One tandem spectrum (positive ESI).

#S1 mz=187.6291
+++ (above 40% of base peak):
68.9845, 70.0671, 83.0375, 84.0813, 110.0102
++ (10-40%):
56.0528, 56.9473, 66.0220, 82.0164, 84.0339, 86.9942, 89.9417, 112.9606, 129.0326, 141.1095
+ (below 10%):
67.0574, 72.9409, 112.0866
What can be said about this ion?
No confident formula. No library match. Eluted at 1.2 min.

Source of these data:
Source given for the study: vinegar
MS platform: Agilent 5977B,  TripleTOF5600
Material: commercial vinegar
Dataset: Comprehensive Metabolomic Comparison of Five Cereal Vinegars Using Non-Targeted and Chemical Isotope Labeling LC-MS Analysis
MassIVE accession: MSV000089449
